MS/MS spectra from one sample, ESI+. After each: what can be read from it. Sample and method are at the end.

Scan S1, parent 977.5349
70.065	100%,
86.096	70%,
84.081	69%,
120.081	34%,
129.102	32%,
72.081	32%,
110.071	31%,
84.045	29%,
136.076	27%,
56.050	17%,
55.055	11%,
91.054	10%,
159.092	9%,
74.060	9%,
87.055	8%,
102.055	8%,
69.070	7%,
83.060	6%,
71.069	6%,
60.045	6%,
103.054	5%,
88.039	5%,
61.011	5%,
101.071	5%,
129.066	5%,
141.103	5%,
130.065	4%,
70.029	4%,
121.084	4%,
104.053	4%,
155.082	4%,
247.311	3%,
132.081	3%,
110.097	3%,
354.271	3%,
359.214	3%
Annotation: By mass alone: 136.076 C8H10NO+, 120.081 C8H10N+, 103.054 C8H7+, 102.055 C4H8NO2+, 91.054 C7H7+, 88.039 C3H6NO2+, 87.055 C3H7N2O+, 86.096 C5H12N+, 84.081 C5H10N+, 84.045 C4H6NO+, 83.060 C4H7N2+, 74.060 C3H8NO+, 72.081 C4H10N+, 70.065 C4H8N+, 69.070 C5H9+, 60.045 C2H6NO+, 56.050 C3H6N+, 55.055 C4H7+. No confident formula. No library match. Retention 305 s.

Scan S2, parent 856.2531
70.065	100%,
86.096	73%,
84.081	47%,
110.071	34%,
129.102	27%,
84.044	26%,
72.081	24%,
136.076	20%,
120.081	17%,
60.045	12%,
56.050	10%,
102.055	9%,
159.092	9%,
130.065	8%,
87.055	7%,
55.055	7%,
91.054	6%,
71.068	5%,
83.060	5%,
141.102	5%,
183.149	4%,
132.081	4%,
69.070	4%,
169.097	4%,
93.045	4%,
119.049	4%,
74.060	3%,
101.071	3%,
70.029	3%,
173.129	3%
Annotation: By mass alone: 159.092 C10H11N2+, 136.076 C8H10NO+, 130.065 C9H8N+, 120.081 C8H10N+, 102.055 C4H8NO2+, 91.054 C7H7+, 87.055 C3H7N2O+, 86.096 C5H12N+, 84.081 C5H10N+, 84.044 C4H6NO+, 72.081 C4H10N+, 70.065 C4H8N+, 60.045 C2H6NO+, 56.050 C3H6N+, 55.055 C4H7+. No confident formula. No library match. Retention 306 s.

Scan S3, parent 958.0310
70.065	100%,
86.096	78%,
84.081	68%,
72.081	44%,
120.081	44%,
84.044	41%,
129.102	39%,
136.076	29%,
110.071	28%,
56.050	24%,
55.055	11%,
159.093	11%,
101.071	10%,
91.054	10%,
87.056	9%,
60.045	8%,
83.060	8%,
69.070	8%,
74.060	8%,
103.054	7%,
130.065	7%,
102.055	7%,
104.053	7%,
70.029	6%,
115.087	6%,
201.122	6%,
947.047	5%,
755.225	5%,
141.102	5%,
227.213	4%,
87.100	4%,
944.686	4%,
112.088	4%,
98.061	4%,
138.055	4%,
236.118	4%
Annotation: By mass alone: 130.065 C9H8N+, 120.081 C8H10N+, 115.087 C5H11N2O+, 103.054 C8H7+, 102.055 C4H8NO2+, 101.071 C4H9N2O+, 91.054 C7H7+, 87.056 C3H7N2O+, 86.096 C5H12N+, 84.081 C5H10N+, 84.044 C4H6NO+, 83.060 C4H7N2+, 74.060 C3H8NO+, 72.081 C4H10N+, 70.065 C4H8N+, 70.029 C3H4NO+, 69.070 C5H9+, 60.045 C2H6NO+, 56.050 C3H6N+, 55.055 C4H7+. No confident formula. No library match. Retention 306 s.

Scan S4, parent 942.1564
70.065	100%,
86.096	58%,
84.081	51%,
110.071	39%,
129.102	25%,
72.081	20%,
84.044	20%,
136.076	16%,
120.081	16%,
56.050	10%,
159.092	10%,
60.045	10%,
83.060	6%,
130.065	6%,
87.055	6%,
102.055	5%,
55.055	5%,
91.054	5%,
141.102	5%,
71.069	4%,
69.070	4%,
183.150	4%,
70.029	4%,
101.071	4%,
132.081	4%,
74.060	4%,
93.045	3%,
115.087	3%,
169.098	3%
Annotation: By mass alone: 159.092 C10H11N2+, 136.076 C8H10NO+, 130.065 C9H8N+, 120.081 C8H10N+, 102.055 C4H8NO2+, 87.055 C3H7N2O+, 86.096 C5H12N+, 84.081 C5H10N+, 84.044 C4H6NO+, 83.060 C4H7N2+, 72.081 C4H10N+, 70.065 C4H8N+, 60.045 C2H6NO+, 56.050 C3H6N+. No confident formula. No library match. Retention 305 s.

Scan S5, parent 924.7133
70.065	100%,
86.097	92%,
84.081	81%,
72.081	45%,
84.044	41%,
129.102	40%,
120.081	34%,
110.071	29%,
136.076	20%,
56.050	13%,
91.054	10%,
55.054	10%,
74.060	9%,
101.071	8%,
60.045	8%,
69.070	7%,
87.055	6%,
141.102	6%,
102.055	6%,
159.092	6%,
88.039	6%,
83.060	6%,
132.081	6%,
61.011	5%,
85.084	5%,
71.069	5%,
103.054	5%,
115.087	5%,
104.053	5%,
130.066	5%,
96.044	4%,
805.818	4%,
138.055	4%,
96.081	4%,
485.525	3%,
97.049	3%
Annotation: By mass alone: 159.092 C10H11N2+, 136.076 C8H10NO+, 132.081 C9H10N+, 120.081 C8H10N+, 103.054 C8H7+, 102.055 C4H8NO2+, 101.071 C4H9N2O+, 91.054 C7H7+, 88.039 C3H6NO2+, 87.055 C3H7N2O+, 86.097 C5H12N+, 84.081 C5H10N+, 84.044 C4H6NO+, 83.060 C4H7N2+, 74.060 C3H8NO+, 72.081 C4H10N+, 70.065 C4H8N+, 69.070 C5H9+, 60.045 C2H6NO+, 56.050 C3H6N+, 55.054 C4H7+. No confident formula. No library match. Retention 309 s.

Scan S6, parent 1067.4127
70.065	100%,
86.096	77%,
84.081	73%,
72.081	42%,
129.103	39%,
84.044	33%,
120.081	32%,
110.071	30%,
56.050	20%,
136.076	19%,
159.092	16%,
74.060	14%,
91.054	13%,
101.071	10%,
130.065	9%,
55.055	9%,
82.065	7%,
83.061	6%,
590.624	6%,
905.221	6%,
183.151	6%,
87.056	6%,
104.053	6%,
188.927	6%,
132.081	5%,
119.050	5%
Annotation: By mass alone: 159.092 C10H11N2+, 132.081 C9H10N+, 130.065 C9H8N+, 129.103 C6H13N2O+, 120.081 C8H10N+, 101.071 C4H9N2O+, 91.054 C7H7+, 87.056 C3H7N2O+, 86.096 C5H12N+, 84.081 C5H10N+, 84.044 C4H6NO+, 83.061 C4H7N2+, 82.065 C5H8N+, 74.060 C3H8NO+, 72.081 C4H10N+, 70.065 C4H8N+, 56.050 C3H6N+, 55.055 C4H7+. No confident formula. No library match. Retention 307 s.

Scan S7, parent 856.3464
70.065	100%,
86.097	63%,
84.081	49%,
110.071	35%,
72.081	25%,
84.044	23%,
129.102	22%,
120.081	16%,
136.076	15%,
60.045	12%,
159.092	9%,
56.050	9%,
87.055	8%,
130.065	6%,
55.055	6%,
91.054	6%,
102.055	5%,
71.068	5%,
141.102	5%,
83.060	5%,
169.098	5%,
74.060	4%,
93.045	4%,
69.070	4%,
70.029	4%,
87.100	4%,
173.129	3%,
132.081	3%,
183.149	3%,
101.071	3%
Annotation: By mass alone: 159.092 C10H11N2+, 136.076 C8H10NO+, 130.065 C9H8N+, 120.081 C8H10N+, 102.055 C4H8NO2+, 91.054 C7H7+, 87.055 C3H7N2O+, 86.097 C5H12N+, 84.081 C5H10N+, 84.044 C4H6NO+, 72.081 C4H10N+, 70.065 C4H8N+, 60.045 C2H6NO+, 56.050 C3H6N+, 55.055 C4H7+. No confident formula. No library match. Retention 306 s.

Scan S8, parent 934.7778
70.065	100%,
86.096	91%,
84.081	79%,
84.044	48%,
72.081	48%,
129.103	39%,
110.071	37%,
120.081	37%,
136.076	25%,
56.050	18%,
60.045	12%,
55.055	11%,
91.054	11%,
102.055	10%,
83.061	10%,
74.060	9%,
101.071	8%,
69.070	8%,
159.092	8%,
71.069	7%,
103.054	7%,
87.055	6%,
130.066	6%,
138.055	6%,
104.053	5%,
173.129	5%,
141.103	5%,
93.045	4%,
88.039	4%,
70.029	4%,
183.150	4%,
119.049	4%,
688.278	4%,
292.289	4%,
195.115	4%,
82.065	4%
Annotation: By mass alone: 159.092 C10H11N2+, 138.055 C7H8NO2+, 136.076 C8H10NO+, 130.066 C9H8N+, 129.103 C6H13N2O+, 120.081 C8H10N+, 103.054 C8H7+, 102.055 C4H8NO2+, 101.071 C4H9N2O+, 91.054 C7H7+, 87.055 C3H7N2O+, 86.096 C5H12N+, 84.081 C5H10N+, 84.044 C4H6NO+, 83.061 C4H7N2+, 74.060 C3H8NO+, 72.081 C4H10N+, 70.065 C4H8N+, 69.070 C5H9+, 60.045 C2H6NO+, 56.050 C3H6N+, 55.055 C4H7+. No confident formula. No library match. Retention 309 s.

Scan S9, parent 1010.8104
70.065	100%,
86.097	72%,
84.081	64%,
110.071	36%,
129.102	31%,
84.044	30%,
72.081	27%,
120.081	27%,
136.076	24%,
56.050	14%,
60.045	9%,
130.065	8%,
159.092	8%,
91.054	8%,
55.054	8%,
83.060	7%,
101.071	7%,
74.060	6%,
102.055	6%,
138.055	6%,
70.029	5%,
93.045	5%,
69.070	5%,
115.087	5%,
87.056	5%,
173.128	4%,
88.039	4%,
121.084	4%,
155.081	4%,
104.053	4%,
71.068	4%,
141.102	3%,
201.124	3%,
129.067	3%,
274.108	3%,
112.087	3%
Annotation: By mass alone: 159.092 C10H11N2+, 130.065 C9H8N+, 120.081 C8H10N+, 102.055 C4H8NO2+, 101.071 C4H9N2O+, 93.045 C5H5N2+, 91.054 C7H7+, 86.097 C5H12N+, 84.081 C5H10N+, 84.044 C4H6NO+, 83.060 C4H7N2+, 74.060 C3H8NO+, 72.081 C4H10N+, 70.065 C4H8N+, 70.029 C3H4NO+, 60.045 C2H6NO+, 56.050 C3H6N+, 55.054 C4H7+. No confident formula. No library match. Retention 309 s.

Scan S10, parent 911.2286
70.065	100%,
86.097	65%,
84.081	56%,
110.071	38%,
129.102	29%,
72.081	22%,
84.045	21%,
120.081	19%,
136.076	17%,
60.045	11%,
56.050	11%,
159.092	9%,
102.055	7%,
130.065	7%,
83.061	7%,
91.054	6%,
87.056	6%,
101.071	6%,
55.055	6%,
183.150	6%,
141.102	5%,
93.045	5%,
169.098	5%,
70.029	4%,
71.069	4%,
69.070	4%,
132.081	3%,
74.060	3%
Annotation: By mass alone: 159.092 C10H11N2+, 136.076 C8H10NO+, 130.065 C9H8N+, 129.102 C6H13N2O+, 120.081 C8H10N+, 102.055 C4H8NO2+, 101.071 C4H9N2O+, 91.054 C7H7+, 87.056 C3H7N2O+, 86.097 C5H12N+, 84.081 C5H10N+, 84.045 C4H6NO+, 83.061 C4H7N2+, 72.081 C4H10N+, 70.065 C4H8N+, 60.045 C2H6NO+, 56.050 C3H6N+, 55.055 C4H7+. No confident formula. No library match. Retention 305 s.

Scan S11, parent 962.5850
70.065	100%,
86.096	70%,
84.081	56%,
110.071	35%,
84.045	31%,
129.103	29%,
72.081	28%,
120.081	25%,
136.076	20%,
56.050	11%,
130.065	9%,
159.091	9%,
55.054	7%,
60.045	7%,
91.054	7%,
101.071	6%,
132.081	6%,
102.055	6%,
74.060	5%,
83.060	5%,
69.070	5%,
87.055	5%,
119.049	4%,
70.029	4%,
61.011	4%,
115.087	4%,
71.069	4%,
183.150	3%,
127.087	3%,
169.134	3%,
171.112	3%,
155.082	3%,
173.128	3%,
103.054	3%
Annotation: By mass alone: 159.091 C10H11N2+, 136.076 C8H10NO+, 132.081 C9H10N+, 130.065 C9H8N+, 129.103 C6H13N2O+, 120.081 C8H10N+, 102.055 C4H8NO2+, 101.071 C4H9N2O+, 91.054 C7H7+, 86.096 C5H12N+, 84.081 C5H10N+, 84.045 C4H6NO+, 83.060 C4H7N2+, 74.060 C3H8NO+, 72.081 C4H10N+, 70.065 C4H8N+, 60.045 C2H6NO+, 56.050 C3H6N+, 55.054 C4H7+. No confident formula. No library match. Retention 305 s.

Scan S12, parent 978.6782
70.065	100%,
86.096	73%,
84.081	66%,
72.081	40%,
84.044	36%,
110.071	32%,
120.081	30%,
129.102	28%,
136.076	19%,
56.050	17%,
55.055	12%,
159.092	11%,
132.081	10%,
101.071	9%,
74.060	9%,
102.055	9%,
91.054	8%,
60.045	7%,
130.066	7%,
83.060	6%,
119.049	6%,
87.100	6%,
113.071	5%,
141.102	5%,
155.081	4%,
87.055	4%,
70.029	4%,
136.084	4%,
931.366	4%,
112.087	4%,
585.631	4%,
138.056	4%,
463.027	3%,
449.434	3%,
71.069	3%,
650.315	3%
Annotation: By mass alone: 159.092 C10H11N2+, 136.076 C8H10NO+, 132.081 C9H10N+, 130.066 C9H8N+, 120.081 C8H10N+, 102.055 C4H8NO2+, 101.071 C4H9N2O+, 91.054 C7H7+, 86.096 C5H12N+, 84.081 C5H10N+, 84.044 C4H6NO+, 83.060 C4H7N2+, 74.060 C3H8NO+, 72.081 C4H10N+, 70.065 C4H8N+, 60.045 C2H6NO+, 56.050 C3H6N+, 55.055 C4H7+. No confident formula. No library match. Retention 307 s.

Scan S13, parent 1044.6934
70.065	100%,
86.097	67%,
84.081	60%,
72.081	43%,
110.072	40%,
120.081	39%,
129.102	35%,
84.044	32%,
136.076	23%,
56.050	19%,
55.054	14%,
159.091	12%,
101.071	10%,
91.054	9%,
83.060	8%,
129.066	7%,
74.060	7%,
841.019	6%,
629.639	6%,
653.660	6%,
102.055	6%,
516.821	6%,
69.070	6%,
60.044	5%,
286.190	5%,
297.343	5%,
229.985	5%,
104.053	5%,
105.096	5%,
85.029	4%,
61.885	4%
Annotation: By mass alone: 159.091 C10H11N2+, 120.081 C8H10N+, 102.055 C4H8NO2+, 101.071 C4H9N2O+, 91.054 C7H7+, 86.097 C5H12N+, 84.081 C5H10N+, 84.044 C4H6NO+, 83.060 C4H7N2+, 74.060 C3H8NO+, 72.081 C4H10N+, 70.065 C4H8N+, 69.070 C5H9+, 60.044 C2H6NO+, 56.050 C3H6N+, 55.054 C4H7+. No confident formula. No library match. Retention 305 s.

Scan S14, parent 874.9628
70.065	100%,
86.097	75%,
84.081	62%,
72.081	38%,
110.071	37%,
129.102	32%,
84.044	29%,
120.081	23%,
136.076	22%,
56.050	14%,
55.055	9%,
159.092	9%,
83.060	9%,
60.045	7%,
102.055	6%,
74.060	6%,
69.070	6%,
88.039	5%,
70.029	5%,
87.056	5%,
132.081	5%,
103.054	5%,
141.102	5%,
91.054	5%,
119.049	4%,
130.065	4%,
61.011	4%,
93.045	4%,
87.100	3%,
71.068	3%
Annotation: By mass alone: 159.092 C10H11N2+, 136.076 C8H10NO+, 129.102 C6H13N2O+, 120.081 C8H10N+, 102.055 C4H8NO2+, 88.039 C3H6NO2+, 86.097 C5H12N+, 84.081 C5H10N+, 84.044 C4H6NO+, 83.060 C4H7N2+, 74.060 C3H8NO+, 72.081 C4H10N+, 70.065 C4H8N+, 69.070 C5H9+, 60.045 C2H6NO+, 56.050 C3H6N+, 55.055 C4H7+. No confident formula. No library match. Retention 305 s.

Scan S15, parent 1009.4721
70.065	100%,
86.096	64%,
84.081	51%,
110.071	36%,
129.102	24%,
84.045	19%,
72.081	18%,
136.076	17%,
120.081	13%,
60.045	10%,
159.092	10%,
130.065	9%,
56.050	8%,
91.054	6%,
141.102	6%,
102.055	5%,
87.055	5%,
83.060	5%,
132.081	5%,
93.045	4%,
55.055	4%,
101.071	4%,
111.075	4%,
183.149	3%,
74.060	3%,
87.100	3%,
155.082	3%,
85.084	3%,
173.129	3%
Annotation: By mass alone: 159.092 C10H11N2+, 136.076 C8H10NO+, 132.081 C9H10N+, 130.065 C9H8N+, 129.102 C6H13N2O+, 120.081 C8H10N+, 102.055 C4H8NO2+, 91.054 C7H7+, 87.055 C3H7N2O+, 86.096 C5H12N+, 84.081 C5H10N+, 84.045 C4H6NO+, 83.060 C4H7N2+, 72.081 C4H10N+, 70.065 C4H8N+, 60.045 C2H6NO+, 56.050 C3H6N+. No confident formula. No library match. Retention 307 s.

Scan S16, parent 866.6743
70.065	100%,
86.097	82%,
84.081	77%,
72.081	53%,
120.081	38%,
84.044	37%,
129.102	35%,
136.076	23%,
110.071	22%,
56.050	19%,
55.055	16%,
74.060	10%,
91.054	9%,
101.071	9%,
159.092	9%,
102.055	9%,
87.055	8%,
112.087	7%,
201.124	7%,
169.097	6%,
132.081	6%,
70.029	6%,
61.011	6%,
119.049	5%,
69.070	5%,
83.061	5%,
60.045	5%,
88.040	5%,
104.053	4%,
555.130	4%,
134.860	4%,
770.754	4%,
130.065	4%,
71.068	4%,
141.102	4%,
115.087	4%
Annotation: By mass alone: 159.092 C10H11N2+, 136.076 C8H10NO+, 132.081 C9H10N+, 120.081 C8H10N+, 102.055 C4H8NO2+, 101.071 C4H9N2O+, 91.054 C7H7+, 87.055 C3H7N2O+, 86.097 C5H12N+, 84.081 C5H10N+, 84.044 C4H6NO+, 74.060 C3H8NO+, 72.081 C4H10N+, 70.065 C4H8N+, 70.029 C3H4NO+, 69.070 C5H9+, 56.050 C3H6N+, 55.055 C4H7+. No confident formula. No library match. Retention 308 s.

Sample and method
Instrument: Q Exactive
Run type: blank
Study: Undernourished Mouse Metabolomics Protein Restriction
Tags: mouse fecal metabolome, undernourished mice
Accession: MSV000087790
